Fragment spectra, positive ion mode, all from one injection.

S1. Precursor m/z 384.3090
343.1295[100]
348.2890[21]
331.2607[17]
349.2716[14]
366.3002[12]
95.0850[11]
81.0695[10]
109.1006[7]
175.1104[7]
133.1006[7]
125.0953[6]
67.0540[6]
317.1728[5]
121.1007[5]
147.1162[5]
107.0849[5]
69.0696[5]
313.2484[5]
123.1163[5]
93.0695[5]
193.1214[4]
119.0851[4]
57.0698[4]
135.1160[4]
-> Best ion formula, uncertain: C22H42NO4+. Much of the strong signal is not assigned to this ion. Eluted at 9.2 min.

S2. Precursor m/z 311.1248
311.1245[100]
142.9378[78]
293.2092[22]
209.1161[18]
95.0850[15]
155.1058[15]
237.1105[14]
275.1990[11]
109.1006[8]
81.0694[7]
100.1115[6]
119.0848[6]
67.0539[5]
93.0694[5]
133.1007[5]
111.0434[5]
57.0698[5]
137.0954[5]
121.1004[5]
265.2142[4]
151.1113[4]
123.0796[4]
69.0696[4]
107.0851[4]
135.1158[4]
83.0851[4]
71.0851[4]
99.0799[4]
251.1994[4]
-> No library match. No confident formula. Low-mass fragments fit 155.1058 C9H15O2+, 151.1113 C10H15O+, 137.0954 C9H13O+, 135.1158 C10H15+, 133.1007 C10H13+, 123.0796 C8H11O+, 121.1004 C9H13+, 119.0848 C9H11+, 111.0434 C6H7O2+, 109.1006 C8H13+, 107.0851 C8H11+, 100.1115 C6H14N+, 95.0850 C7H11+, 93.0694 C7H9+, 83.0851 C6H11+, 81.0694 C6H9+, 69.0696 C5H9+, 67.0539 C5H7+, 57.0698 C4H9+. Eluted at 9.2 min.

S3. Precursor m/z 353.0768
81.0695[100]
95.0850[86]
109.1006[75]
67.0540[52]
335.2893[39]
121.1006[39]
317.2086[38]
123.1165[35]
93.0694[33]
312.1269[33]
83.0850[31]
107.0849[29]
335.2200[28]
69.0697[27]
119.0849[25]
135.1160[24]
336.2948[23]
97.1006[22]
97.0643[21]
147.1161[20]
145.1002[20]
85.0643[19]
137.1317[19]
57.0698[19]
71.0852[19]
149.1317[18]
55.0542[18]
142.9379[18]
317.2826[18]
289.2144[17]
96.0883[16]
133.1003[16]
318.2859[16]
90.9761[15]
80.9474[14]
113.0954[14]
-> Ion C18H18KO5+, likely [M+K]+ of C18H18O5; structure open. Eluted at 9.3 min.
Fragment ions: m/z 147.1161 C11H15+; m/z 145.1002 C11H13+; m/z 142.9379 C2KO5+; m/z 135.1160 C10H15+; m/z 133.1003 C10H13+; m/z 121.1006 C9H13+; m/z 119.0849 C9H11+; m/z 113.0954 C7H13O+; m/z 109.1006 C8H13+; m/z 107.0849 C8H11+; m/z 97.1006 C7H13+; m/z 97.0643 C6H9O+; m/z 95.0850 C7H11+; m/z 93.0694 C7H9+; m/z 85.0643 C5H9O+; m/z 83.0850 C6H11+; m/z 81.0695 C6H9+; m/z 71.0852 C5H11+; m/z 69.0697 C5H9+; m/z 67.0540 C5H7+; m/z 57.0698 C4H9+; m/z 55.0542 C4H7+

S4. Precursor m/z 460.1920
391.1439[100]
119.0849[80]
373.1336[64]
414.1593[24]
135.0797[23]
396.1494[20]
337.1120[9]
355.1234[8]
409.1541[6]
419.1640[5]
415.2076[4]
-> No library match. No confident formula. Low-mass fragments fit 135.0797 C9H11O+, 119.0849 C9H11+. Eluted at 9.3 min.

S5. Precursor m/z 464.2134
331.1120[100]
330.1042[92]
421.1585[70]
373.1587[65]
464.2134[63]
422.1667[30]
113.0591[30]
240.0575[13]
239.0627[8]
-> Ion C30H30N3S+, likely [M+H]+ of C30H29N3S; structure open. Eluted at 9.4 min.
Fragment ions: m/z 464.2134 precursor; m/z 422.1667 C27H24N3S+ loss of C3H6; m/z 421.1585 C27H23N3S+•; m/z 373.1587 C23H23N3S+•; m/z 331.1120 C20H17N3S+•; m/z 330.1042 C20H16N3S+; m/z 240.0575 C13H10N3S+; m/z 239.0627 C14H11N2S+

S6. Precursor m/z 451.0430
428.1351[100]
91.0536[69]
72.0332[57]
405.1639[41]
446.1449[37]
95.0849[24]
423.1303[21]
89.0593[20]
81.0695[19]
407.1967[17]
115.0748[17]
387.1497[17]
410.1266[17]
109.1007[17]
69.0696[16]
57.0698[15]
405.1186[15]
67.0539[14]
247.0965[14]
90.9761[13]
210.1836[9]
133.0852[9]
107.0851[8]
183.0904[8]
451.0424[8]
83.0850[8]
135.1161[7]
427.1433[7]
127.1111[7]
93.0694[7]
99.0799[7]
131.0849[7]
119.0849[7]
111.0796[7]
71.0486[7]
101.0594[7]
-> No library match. No confident formula. Low-mass fragments fit 135.1161 C10H15+, 133.0852 C6H13O3+, 131.0849 C10H11+, 127.1111 C8H15O+, 119.0849 C9H11+, 115.0748 C6H11O2+, 111.0796 C7H11O+, 109.1007 C8H13+, 107.0851 C8H11+, 101.0594 C5H9O2+, 99.0799 C6H11O+, 95.0849 C7H11+, 93.0694 C7H9+, 91.0536 C7H7+, 89.0593 C4H9O2+, 83.0850 C6H11+, 81.0695 C6H9+, 71.0486 C4H7O+, 69.0696 C5H9+, 67.0539 C5H7+, 57.0698 C4H9+. Eluted at 9.5 min.

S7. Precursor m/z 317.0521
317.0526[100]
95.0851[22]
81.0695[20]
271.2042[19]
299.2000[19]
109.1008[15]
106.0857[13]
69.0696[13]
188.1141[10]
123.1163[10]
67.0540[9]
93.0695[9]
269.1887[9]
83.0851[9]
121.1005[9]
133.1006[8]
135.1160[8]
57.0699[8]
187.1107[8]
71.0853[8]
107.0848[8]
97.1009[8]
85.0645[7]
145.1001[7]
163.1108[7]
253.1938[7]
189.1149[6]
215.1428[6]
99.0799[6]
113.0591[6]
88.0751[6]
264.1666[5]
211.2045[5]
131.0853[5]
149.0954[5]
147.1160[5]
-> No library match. No confident formula. Low-mass fragments fit 113.0591 C6H9O2+, 109.1008 C8H13+, 107.0848 C8H11+, 106.0857 C4H12NO2+, 99.0799 C6H11O+, 97.1009 C7H13+, 95.0851 C7H11+, 93.0695 C7H9+, 88.0751 C4H10NO+, 85.0645 C5H9O+, 83.0851 C6H11+, 81.0695 C6H9+, 71.0853 C5H11+, 69.0696 C5H9+, 67.0540 C5H7+, 57.0699 C4H9+. Eluted at 9.6 min.

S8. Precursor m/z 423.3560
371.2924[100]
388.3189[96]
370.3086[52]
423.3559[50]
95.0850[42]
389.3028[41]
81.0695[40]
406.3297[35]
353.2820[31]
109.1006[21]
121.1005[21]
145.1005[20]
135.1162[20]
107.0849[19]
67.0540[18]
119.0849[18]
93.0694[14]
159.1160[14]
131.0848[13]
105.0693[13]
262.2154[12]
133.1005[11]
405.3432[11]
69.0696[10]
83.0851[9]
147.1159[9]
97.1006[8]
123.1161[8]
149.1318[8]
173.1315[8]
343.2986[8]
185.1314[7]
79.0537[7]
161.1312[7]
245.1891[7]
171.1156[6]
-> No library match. Candidate ion formulas, none certain: C25H47N2O3+, score 0.96. Top candidate: [M+H]+ of C25H46N2O3. If C25H47N2O3+: peaks explained: 406.3297 C25H44NO3+, 388.3189 C25H42NO2+, 370.3086 C25H40NO+, 343.2986 C24H39O+, 262.2154 C17H28NO+, 185.1314 C14H17+, 173.1315 C13H17+, 171.1156 C13H15+, 161.1312 C12H17+, 159.1160 C12H15+, 149.1318 C11H17+, 147.1159 C11H15+, 145.1005 C11H13+, 135.1162 C10H15+, 133.1005 C10H13+, 131.0848 C10H11+, 123.1161 C9H15+, 121.1005 C9H13+, 119.0849 C9H11+, 109.1006 C8H13+, 107.0849 C8H11+, 105.0693 C8H9+, 97.1006 C7H13+, 95.0850 C7H11+, 93.0694 C7H9+, 83.0851 C6H11+, 81.0695 C6H9+, 79.0537 C6H7+, 69.0696 C5H9+, 67.0540 C5H7+. Mass differences fit NH3 to 406.3297, H2O + NH3 to 388.3189. Eluted at 9.7 min.

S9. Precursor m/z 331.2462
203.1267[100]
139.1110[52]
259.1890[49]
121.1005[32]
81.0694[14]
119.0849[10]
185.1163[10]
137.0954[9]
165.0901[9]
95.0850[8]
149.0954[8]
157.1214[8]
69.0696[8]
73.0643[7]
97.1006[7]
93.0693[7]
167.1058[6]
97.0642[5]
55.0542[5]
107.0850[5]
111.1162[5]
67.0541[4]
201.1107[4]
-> Tentatively 1-O-hexyl 10-O-(2-hydroxyethyl) decanedioate, CCCCCCOC(=O)CCCCCCCCC(=O)OCCO or a related isomer (C18H34O5, [M+H]+). Likely class: Fatty Acyls. Eluted at 9.8 min.
Fragment ions: m/z 259.1890 C14H27O4+ loss of C4H8O; m/z 203.1267 C10H19O4+; m/z 201.1107 C10H17O4+; m/z 185.1163 C10H17O3+; m/z 167.1058 C10H15O2+; m/z 165.0901 C10H13O2+; m/z 157.1214 C9H17O2+; m/z 149.0954 C10H13O+; m/z 139.1110 C9H15O+; m/z 137.0954 C9H13O+; m/z 121.1005 C9H13+; m/z 119.0849 C9H11+; m/z 111.1162 C8H15+; m/z 107.0850 C8H11+; m/z 97.1006 C7H13+; m/z 97.0642 C6H9O+; m/z 95.0850 C7H11+; m/z 93.0693 C7H9+; m/z 81.0694 C6H9+; m/z 73.0643 C4H9O+; m/z 69.0696 C5H9+; m/z 67.0541 C5H7+; m/z 55.0542 C4H7+

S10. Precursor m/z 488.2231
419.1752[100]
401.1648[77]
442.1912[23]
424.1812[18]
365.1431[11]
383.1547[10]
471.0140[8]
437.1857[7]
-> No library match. Candidate ion formulas, none certain: C19H39NO11P+, score 0.14. Eluted at 9.9 min.

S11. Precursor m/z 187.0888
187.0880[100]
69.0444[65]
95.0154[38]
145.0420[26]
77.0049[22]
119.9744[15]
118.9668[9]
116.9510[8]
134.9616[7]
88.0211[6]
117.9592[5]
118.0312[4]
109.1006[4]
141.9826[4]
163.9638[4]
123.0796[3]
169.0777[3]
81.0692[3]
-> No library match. No confident formula. Mass differences fit C3H6 to 145.0420. Low-mass fragments fit 109.1006 C8H13+, 69.0444 C3H5N2+. Eluted at 9.9 min.

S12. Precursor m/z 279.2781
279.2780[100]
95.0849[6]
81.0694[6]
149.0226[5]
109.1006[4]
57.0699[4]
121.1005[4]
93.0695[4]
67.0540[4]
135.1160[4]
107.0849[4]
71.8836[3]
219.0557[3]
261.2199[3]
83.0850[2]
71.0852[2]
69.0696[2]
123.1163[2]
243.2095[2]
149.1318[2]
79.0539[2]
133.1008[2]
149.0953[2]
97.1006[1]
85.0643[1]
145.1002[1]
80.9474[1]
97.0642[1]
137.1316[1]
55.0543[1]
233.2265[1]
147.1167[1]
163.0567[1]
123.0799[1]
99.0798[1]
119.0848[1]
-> Best ion formula, uncertain: C18H35N2+. Eluted at 10.0 min.
Fragment ions: m/z 279.2780 precursor; m/z 149.1318 C11H17+; m/z 147.1167 C11H15+; m/z 145.1002 C11H13+; m/z 137.1316 C10H17+; m/z 135.1160 C10H15+; m/z 133.1008 C10H13+; m/z 123.1163 C9H15+; m/z 121.1005 C9H13+; m/z 119.0848 C9H11+; m/z 109.1006 C8H13+; m/z 107.0849 C8H11+; m/z 97.1006 C7H13+; m/z 95.0849 C7H11+; m/z 93.0695 C7H9+; m/z 83.0850 C6H11+; m/z 81.0694 C6H9+; m/z 79.0539 C6H7+; m/z 71.0852 C5H11+; m/z 69.0696 C5H9+; m/z 67.0540 C5H7+; m/z 57.0699 C4H9+; m/z 55.0543 C4H7+

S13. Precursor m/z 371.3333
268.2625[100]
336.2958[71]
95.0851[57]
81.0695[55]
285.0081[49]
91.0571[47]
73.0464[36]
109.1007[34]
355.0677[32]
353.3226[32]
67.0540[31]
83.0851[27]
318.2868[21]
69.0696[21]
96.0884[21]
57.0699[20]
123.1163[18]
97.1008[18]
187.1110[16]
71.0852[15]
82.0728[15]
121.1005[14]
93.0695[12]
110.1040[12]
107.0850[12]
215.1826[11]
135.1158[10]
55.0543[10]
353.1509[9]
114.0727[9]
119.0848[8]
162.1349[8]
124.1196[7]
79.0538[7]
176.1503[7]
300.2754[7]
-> Ion C22H44NO3+, likely [M+H]+ of C22H43NO3; structure open. What was isolated is the M+1 isotope of that ion. Eluted at 10.2 min.

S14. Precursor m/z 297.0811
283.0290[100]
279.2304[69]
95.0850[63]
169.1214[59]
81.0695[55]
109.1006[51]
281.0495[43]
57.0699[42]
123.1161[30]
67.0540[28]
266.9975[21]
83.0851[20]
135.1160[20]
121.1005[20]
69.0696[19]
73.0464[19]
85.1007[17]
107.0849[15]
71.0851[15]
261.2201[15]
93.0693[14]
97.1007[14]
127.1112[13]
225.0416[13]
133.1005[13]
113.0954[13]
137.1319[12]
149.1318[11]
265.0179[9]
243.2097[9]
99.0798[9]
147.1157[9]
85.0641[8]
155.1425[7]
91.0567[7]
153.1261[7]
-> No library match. No confident formula. Low-mass fragments fit 95.0850 C7H11+, 93.0693 C7H9+, 85.1007 C6H13+, 85.0641 C5H9O+, 83.0851 C6H11+, 81.0695 C6H9+, 71.0851 C5H11+, 69.0696 C5H9+, 67.0540 C5H7+, 57.0699 C4H9+. Eluted at 10.2 min.

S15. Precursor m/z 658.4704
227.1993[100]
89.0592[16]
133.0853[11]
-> Likely CCCCCCCCCCCC(=O)OCCOCCOCCOCCOCCOCCOCCOCCOCCOCCO or a close isomer (C32H64O12, [M+NH4]+). Eluted at 10.3 min.
Ranked candidates for C32H64O12 [M+NH4]+: CCCCCCCCCCCC(=O)OCCOCCOCCOCCOCCOCCOCCOCCOCCOCCO, p=0.75; not listed, p=0.25
Fragment ions: m/z 227.1993 C14H27O2+; m/z 133.0853 C6H13O3+; m/z 89.0592 C4H9O2+

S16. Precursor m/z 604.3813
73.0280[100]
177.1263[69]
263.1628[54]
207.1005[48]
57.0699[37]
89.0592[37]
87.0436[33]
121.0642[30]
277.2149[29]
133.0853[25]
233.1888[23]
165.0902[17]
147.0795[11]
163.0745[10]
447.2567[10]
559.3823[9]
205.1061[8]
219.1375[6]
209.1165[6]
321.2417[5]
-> Tentatively Cc1cc(CCC(=O)OCCOCCOCCOC(=O)CCc2cc(C)c(O)c(C(C)(C)C)c2)cc(C(C)(C)C)c1O (C34H50O8, [M+NH4]+). Eluted at 10.4 min.
Ranked candidates for C34H50O8 [M+NH4]+: Cc1cc(CCC(=O)OCCOCCOCCOC(=O)CCc2cc(C)c(O)c(C(C)(C)C)c2)cc(C(C)(C)C)c1O, p=0.50; Cc1cc(O)c(C(C)(C)C)cc1CCC(=O)OCCOCCOCCOC(=O)CCc1cc(C(C)(C)C)c(O)cc1C, p=0.08; CCCCc1cc(CCC(=O)OCCOCCOCCOC(=O)CCc2cc(C)c(O)c(CCCC)c2)cc(C)c1O, p=0.04; Cc1cc(CCC(=O)OCCOCCOCCOC(=O)CCc2cc(C)c(O)c(CC(C)C)c2)cc(CC(C)C)c1O, p=0.04; Cc1c(CCC(=O)OCCOCCOCCOC(=O)CCc2ccc(O)c(C(C)(C)C)c2C)ccc(O)c1C(C)(C)C, p=0.03; not listed, p=0.31
Fragment ions: m/z 277.2149 C18H29O2+; m/z 263.1628 C16H23O3+; m/z 233.1888 C16H25O+; m/z 219.1375 C14H19O2+; m/z 209.1165 C12H17O3+; m/z 207.1005 C12H15O3+; m/z 205.1061 C9H17O5+; m/z 177.1263 C12H17O+; m/z 165.0902 C10H13O2+; m/z 163.0745 C10H11O2+; m/z 147.0795 C10H11O+; m/z 121.0642 C8H9O+; m/z 87.0436 C4H7O2+; m/z 73.0280 C3H5O2+; m/z 57.0699 C4H9+

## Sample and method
Method: laboratory 30
Run type: blank
Title: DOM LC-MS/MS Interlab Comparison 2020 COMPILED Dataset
